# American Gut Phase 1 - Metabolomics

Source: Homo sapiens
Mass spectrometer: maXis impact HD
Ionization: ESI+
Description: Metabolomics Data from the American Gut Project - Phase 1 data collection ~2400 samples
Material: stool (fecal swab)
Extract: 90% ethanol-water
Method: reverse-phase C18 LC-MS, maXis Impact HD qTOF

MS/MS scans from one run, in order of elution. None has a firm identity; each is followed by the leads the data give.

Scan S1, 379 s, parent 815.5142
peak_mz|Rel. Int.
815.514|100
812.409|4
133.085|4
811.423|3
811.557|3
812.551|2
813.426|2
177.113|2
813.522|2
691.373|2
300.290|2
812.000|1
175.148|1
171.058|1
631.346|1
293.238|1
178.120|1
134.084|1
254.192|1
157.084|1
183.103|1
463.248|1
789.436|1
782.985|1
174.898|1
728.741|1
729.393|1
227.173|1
Ion formula probably C41H76NaO14+. Another ion of the same compound would help confirm this.

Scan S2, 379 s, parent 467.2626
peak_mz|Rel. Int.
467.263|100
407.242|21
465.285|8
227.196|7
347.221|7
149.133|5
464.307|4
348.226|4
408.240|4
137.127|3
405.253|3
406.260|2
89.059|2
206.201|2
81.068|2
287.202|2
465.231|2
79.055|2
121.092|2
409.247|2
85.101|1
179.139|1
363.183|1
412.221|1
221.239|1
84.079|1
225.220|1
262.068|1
Low-mass fragments fit 89.059 C4H9O2+, 85.101 C6H13+. No confident formula. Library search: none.

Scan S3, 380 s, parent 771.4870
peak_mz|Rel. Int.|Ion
771.487|100|C39H72NaO13+ precursor
397.271|22|
398.273|5|
89.060|3|C4H9O2+
769.485|3|
768.424|2|
768.534|2|
133.084|2|
767.523|2|
399.283|2|
685.389|2|
87.043|2|C4H7O2+
305.250|1|
271.153|1|C14H23O5+
767.467|1|
725.459|1|
768.992|1|
85.101|1|C6H13+
573.338|1|
340.225|1|
566.670|1|
727.782|1|
173.082|1|
291.239|1|
338.748|1|
127.149|1|
227.202|1|
635.392|1|
[M+Na]+ of C39H72O13; best candidate, uncertain: CCCCCCCCCc1ccc(OCCOCCOCCOCCOCCOCCOCCOCCOCCOCCOCCOCCO)cc1. Another ion of the same compound would help confirm this. Confidence 0.66.

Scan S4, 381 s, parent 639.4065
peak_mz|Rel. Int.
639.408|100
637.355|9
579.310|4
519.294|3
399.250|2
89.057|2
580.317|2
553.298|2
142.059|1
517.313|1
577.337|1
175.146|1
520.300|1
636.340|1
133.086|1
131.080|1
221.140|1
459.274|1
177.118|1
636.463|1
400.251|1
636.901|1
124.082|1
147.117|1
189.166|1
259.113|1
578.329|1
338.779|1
Ion formula probably C33H60NaO10+. A better scan would help confirm this.

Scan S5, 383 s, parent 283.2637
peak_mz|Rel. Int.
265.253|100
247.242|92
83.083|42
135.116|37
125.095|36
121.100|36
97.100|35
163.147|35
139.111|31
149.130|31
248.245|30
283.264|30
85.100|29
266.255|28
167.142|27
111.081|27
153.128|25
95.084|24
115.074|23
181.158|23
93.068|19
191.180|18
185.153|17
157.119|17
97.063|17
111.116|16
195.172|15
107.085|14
Composition C18H35O2+; not identified further. A better scan would help confirm this.

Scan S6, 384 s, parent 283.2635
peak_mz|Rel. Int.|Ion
265.253|100|
247.242|92|C18H31+ (loss of 2 H2O)
135.116|36|C10H15+ (loss of C8H20O2)
149.132|35|C11H17+ (loss of C7H18O2)
139.111|32|C9H15O+ (loss of C9H20O)
83.084|31|C6H11+
85.100|30|
153.127|29|C10H17O+ (loss of C8H18O)
163.148|29|
121.100|27|C9H13+ (loss of C9H22O2)
125.095|26|C8H13O+ (loss of C10H22O)
167.143|25|C11H19O+ (loss of C7H16O)
97.100|25|
95.084|25|C7H11+ (loss of C11H24O2)
177.164|24|
266.257|22|
181.158|22|C12H21O+ (loss of C6H14O)
97.063|20|
283.263|20|C18H35O2+ precursor
248.246|19|
111.079|19|C7H11O+ (loss of C11H24O)
109.100|19|C8H13+ (loss of C10H22O2)
195.174|18|C13H23O+ (loss of C5H12O)
81.069|17|C6H9+
191.180|17|
111.116|17|C8H15+ (loss of C10H20O2)
209.190|14|C14H25O+ (loss of C4H10O)
171.137|13|C10H19O2+ (loss of C8H16)
Composition C18H35O2+; not identified further. A better scan would help confirm this. Confidence 0.98.

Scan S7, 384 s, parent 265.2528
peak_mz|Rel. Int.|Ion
265.252|100|C18H33O+ precursor
247.242|37|
135.117|12|C10H15+ (loss of C8H18O)
83.084|12|
95.084|10|C7H11+ (loss of C11H22O)
97.100|9|C7H13+ (loss of C11H20O)
109.100|8|C8H13+ (loss of C10H20O)
248.246|7|
111.115|7|C8H15+ (loss of C10H18O)
149.132|7|C11H17+ (loss of C7H16O)
121.100|6|
123.115|6|
81.068|6|
163.147|5|C12H19+ (loss of C6H14O)
107.085|5|C8H11+ (loss of C10H22O)
177.163|5|C13H21+ (loss of C5H12O)
125.131|4|C9H17+ (loss of C9H16O)
165.163|4|C12H21+ (loss of C6H12O)
137.132|4|C10H17+ (loss of C8H16O)
93.068|3|
97.063|3|
191.181|2|
79.052|2|
151.146|2|
113.095|2|
167.141|1|
139.112|1|
127.111|1|
Composition C18H33O+; not identified further. Confidence 1.00.

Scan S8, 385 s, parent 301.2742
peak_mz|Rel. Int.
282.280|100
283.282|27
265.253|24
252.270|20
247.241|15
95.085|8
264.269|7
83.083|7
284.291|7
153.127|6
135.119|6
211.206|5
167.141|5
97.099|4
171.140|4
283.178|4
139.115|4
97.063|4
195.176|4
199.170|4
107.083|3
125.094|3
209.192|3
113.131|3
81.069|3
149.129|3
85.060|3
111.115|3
Composition C18H37O3+; not identified further. A better scan would help confirm this. Some main peaks are unassigned, so the spectrum may be mixed.

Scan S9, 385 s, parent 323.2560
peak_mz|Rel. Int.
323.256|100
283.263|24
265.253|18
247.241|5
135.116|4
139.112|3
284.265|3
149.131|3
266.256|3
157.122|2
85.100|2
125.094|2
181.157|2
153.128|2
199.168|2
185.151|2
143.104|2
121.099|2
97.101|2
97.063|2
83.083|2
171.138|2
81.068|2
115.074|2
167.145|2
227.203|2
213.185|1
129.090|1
Ion formula probably C18H36NaO3+.

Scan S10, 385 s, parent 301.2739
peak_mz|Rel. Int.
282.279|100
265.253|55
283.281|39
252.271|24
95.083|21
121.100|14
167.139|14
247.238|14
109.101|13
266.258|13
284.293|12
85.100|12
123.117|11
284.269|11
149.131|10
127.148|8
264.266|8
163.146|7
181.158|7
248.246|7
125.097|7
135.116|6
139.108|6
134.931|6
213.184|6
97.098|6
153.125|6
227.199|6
Likely formula C18H36O3 ([M+H]+, ion C18H37O3+). Some main peaks are unassigned, so the spectrum may be mixed.

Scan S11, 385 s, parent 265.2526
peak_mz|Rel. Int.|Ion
265.253|100|C18H33O+ precursor
247.242|37|
135.116|12|C10H15+ (loss of C8H18O)
97.100|10|C7H13+ (loss of C11H20O)
109.100|9|C8H13+ (loss of C10H20O)
83.085|9|C6H11+ (loss of C12H22O)
81.069|9|C6H9+ (loss of C12H24O)
121.100|8|C9H13+ (loss of C9H20O)
95.084|8|
248.246|7|
149.132|7|C11H17+ (loss of C7H16O)
123.115|6|
111.116|6|C8H15+ (loss of C10H18O)
163.148|5|C12H19+ (loss of C6H14O)
137.132|5|C10H17+ (loss of C8H16O)
93.068|4|
107.085|4|C8H11+ (loss of C10H22O)
151.148|4|C11H19+ (loss of C7H14O)
97.064|3|C6H9O+ (loss of C12H24)
177.163|3|C13H21+ (loss of C5H12O)
125.132|3|C9H17+ (loss of C9H16O)
79.052|2|
111.080|2|C7H11O+ (loss of C11H22)
136.120|2|
191.179|2|C14H23+ (loss of C4H10O)
165.163|2|C12H21+ (loss of C6H12O)
99.079|2|
125.095|2|C8H13O+ (loss of C10H20)
Composition C18H33O+; not identified further. Confidence 1.00.

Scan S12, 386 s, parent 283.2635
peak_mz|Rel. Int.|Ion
265.253|100|
247.242|96|
135.116|41|C10H15+ (loss of C8H20O2)
149.132|41|C11H17+ (loss of C7H18O2)
83.084|39|
139.112|34|C9H15O+ (loss of C9H20O)
85.100|34|
97.100|33|C7H13+ (loss of C11H22O2)
153.127|31|C10H17O+ (loss of C8H18O)
125.095|29|C8H13O+ (loss of C10H22O)
163.148|28|
95.084|28|C7H11+ (loss of C11H24O2)
121.100|27|C9H13+ (loss of C9H22O2)
181.159|26|C12H21O+ (loss of C6H14O)
167.143|26|C11H19O+ (loss of C7H16O)
266.256|25|
97.064|24|C6H9O+ (loss of C12H26O)
177.164|24|
283.264|24|C18H35O2+ precursor
81.068|23|
111.080|21|C7H11O+ (loss of C11H24O)
195.174|21|C13H23O+ (loss of C5H12O)
109.101|20|C8H13+ (loss of C10H22O2)
111.116|20|C8H15+ (loss of C10H20O2)
191.179|18|
248.245|18|
209.190|17|
107.084|17|C8H11+ (loss of C10H24O2)
Likely formula C18H34O2 ([M+H]+, ion C18H35O2+). A better scan would help confirm this. Confidence 0.74.

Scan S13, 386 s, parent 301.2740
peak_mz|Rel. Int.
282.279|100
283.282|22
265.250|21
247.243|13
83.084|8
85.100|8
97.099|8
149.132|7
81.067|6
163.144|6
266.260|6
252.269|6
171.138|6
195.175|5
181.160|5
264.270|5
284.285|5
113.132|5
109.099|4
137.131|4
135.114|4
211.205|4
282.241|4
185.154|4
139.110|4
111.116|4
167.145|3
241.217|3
Composition C18H37O3+; not identified further. A better scan would help confirm this. Some main peaks are unassigned, so the spectrum may be mixed.

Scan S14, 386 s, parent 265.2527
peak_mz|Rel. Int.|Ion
265.253|100|C18H33O+ precursor
247.242|34|C18H31+ (loss of H2O)
83.084|10|C6H11+ (loss of C12H22O)
95.084|9|C7H11+ (loss of C11H22O)
81.068|9|
121.101|8|C9H13+ (loss of C9H20O)
135.116|7|C10H15+ (loss of C8H18O)
97.100|7|C7H13+ (loss of C11H20O)
248.244|7|
109.100|7|C8H13+ (loss of C10H20O)
149.131|6|C11H17+ (loss of C7H16O)
111.116|6|C8H15+ (loss of C10H18O)
163.148|6|C12H19+ (loss of C6H14O)
123.117|5|C9H15+ (loss of C9H18O)
151.147|4|C11H19+ (loss of C7H14O)
177.165|3|
137.132|3|C10H17+ (loss of C8H16O)
107.084|3|
93.069|3|C7H9+ (loss of C11H24O)
97.063|2|C6H9O+ (loss of C12H24)
111.081|2|C7H11O+ (loss of C11H22)
165.161|2|
79.053|2|C6H7+ (loss of C12H26O)
191.180|2|
125.131|2|C9H17+ (loss of C9H16O)
99.081|1|
153.125|1|
139.110|1|
Composition C18H33O+; not identified further. Confidence 1.00.

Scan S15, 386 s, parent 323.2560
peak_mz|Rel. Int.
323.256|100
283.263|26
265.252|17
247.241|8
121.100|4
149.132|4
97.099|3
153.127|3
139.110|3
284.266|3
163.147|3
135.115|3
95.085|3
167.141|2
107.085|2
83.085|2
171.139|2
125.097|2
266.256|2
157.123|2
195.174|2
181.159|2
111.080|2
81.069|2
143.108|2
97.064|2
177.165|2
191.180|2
Low-mass fragments fit 153.127 C10H17O+, 149.132 C11H17+, 121.100 C9H13+, 111.080 C7H11O+, 107.085 C8H11+, 95.085 C7H11+. No confident formula. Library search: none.

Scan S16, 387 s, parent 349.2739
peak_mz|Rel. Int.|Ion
349.274|100|C22H37O3+ precursor
179.143|51|C12H19O+ (loss of C10H18O2)
123.080|11|C8H11O+
293.214|7|
180.146|6|
193.158|3|C13H21O+ (loss of C9H16O2)
347.279|2|
331.261|2|
124.085|2|
294.207|1|
135.078|1|
133.100|1|
136.084|1|
Likely formula C22H36O3 ([M+H]+, ion C22H37O3+). A better scan would help confirm this. Confidence 0.78.
Candidates for C22H36O3 [M+H]+, with the chance of each: 30% CCCC=Cc1oc(CCCCCCCCCCC(=O)O)c(C)c1C | 70% none of these

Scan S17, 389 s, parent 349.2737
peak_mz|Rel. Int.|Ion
349.274|100|C22H37O3+ precursor
293.212|11|
179.142|11|C12H19O+ (loss of C10H18O2)
123.080|8|C8H11O+
294.215|3|
124.082|3|
331.259|2|
137.095|1|C9H13O+
233.195|1|
135.117|1|C10H15+
135.081|1|C9H11O+
121.098|1|
149.133|1|C11H17+
332.259|1|
147.112|1|
180.146|1|
281.220|1|
227.198|1|
307.229|1|
105.067|1|
109.103|1|
137.131|1|C10H17+
261.224|1|
Likely formula C22H36O3 ([M+H]+, ion C22H37O3+). A better scan would help confirm this. Confidence 0.89.
Candidates for C22H36O3 [M+H]+, with the chance of each: 45% 12,15-Epoxy-13,14-dimethyleicosa-10,12,14-trienoic acid, CCCCCc1oc(C=CCCCCCCCCC(=O)O)c(C)c1C | 4% 10-(4-octylfuran-3-yl)dec-8-enoic acid, CCCCCCCCc1cocc1CC=CCCCCCCC(=O)O | 51% none of these

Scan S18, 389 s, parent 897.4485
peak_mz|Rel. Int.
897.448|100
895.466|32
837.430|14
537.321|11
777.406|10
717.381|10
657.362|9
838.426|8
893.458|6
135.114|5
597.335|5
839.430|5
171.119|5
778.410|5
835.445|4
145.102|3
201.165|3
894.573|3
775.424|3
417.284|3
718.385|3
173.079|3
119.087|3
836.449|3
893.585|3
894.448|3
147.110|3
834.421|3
Neutral losses: C6H12O6 to 717.381. No confident formula. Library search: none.

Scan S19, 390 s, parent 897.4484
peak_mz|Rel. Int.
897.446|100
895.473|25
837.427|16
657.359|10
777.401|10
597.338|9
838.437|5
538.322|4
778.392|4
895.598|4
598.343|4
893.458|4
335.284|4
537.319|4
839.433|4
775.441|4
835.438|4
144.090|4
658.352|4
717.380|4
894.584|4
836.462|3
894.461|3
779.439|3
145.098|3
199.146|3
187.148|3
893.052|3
Ion formula probably C43H70NaO18+. A better scan would help confirm this.
